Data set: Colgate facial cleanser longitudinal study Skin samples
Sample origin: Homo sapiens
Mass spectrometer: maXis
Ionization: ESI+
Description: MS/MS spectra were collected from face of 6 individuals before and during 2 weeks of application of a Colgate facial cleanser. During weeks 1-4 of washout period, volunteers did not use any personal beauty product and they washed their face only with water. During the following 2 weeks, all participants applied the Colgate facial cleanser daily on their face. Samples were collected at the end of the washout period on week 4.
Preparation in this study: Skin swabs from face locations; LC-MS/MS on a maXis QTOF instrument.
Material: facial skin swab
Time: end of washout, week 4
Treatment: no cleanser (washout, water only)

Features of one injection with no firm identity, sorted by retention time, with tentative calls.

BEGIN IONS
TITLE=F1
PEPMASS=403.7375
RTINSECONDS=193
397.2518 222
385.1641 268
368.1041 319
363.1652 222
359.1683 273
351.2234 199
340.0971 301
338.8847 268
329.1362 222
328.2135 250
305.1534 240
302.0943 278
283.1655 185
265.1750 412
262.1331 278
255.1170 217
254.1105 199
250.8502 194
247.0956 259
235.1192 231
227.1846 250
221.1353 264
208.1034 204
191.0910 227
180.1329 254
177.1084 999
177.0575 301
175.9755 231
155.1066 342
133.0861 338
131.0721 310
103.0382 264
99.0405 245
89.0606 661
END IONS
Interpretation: Fragments with one fitting formula: 103.0382 C4H7O3+, 89.0606 C4H9O2+. Commonly read as 89.0606 (polyethylene glycol unit), though other structures fit.

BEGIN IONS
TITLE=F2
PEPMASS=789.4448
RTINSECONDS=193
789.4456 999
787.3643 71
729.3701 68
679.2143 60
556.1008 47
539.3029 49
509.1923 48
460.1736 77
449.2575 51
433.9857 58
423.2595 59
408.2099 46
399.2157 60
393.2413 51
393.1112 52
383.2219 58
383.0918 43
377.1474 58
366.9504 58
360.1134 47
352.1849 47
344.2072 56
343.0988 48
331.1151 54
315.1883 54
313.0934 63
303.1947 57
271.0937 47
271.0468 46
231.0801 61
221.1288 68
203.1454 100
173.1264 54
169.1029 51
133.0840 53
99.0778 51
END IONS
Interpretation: Ion formula probably C34H70NaO18+. This ion alone may not settle the call.

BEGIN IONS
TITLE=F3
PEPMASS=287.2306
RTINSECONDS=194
287.2298 216 precursor
185.1714 132
184.1689 999 C11H22NO+ from *CCCNC(=O)CCCCCCC
END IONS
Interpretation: [M+H]+ of C15H30N2O3, probably carboxymethyl-dimethyl-[3-(octanoylamino)propyl]azanium, CCCCCCCC(=O)NCCC[N+](C)(C)CC(=O)[O-]. This scan alone may not settle the call.
Candidates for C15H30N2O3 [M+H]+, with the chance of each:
- 72% carboxymethyl-dimethyl-[3-(octanoylamino)propyl]azanium, CCCCCCCC(=O)NCCC[N+](C)(C)CC(=O)[O-]
- 28% something else
